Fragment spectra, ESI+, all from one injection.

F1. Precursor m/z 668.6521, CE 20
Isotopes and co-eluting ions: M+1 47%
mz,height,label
668.6570,62,precursor
662.1966,4,
653.6634,8,
652.6312,8,
651.6822,6,
651.6517,19,
651.6281,25,C42H83O4+ loss of NH3
650.8079,20,
650.6939,5,
650.6411,100,C42H84NO3+ loss of H2O
635.6276,5,
633.6468,7,
632.6393,6,C42H82NO2+ loss of 2 H2O
573.5087,7,
526.4902,5,
369.3223,3,
368.3976,32,
318.2947,7,
318.2835,3,
313.7993,4,
301.2908,11,C22H37+
300.9745,6,
300.3140,6,
300.2969,42,
300.2713,67,
283.2908,11,
283.2746,4,
282.2776,41,C18H36NO+
265.2855,5,
265.2546,13,C18H33O+
265.2210,4,
264.2656,27,
262.2444,5,
137.1360,5,
111.1252,4,
111.1124,4,
Best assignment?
Likely formula C42H85NO4 ([M+H]+, ion C42H86NO4+). Class: Sphingolipids. Elutes at 6.1 min.

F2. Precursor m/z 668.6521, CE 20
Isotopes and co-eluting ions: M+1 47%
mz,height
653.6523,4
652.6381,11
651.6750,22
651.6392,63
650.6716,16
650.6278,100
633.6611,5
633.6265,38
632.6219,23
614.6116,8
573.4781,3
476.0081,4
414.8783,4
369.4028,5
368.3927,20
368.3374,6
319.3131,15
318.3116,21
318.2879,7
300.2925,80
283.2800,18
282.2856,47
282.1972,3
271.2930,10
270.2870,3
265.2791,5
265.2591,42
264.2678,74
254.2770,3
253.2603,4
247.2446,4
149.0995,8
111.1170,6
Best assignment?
Composition C42H86NO4+; not identified further. This scan alone may not settle the call. Some main peaks are unassigned, so the spectrum may be mixed. Elutes at 6.1 min.

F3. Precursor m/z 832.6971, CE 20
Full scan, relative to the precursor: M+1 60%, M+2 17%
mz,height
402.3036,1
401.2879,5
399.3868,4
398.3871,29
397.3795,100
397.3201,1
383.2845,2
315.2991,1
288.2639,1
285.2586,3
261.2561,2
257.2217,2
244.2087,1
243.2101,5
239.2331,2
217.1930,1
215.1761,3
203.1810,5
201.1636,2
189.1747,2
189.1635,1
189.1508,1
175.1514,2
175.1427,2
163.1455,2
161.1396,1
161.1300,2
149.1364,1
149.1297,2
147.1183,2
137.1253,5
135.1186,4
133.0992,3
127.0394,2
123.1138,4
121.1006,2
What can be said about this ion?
Composition C51H94NO7+; not identified further. This scan alone may not settle the call. Elutes at 6.1 min.

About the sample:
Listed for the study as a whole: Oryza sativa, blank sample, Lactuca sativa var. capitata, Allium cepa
MS platform: Waters Xevo G2 Q-Tof
Sample metadata: organism: Allium cepa; tissue: bulb
Data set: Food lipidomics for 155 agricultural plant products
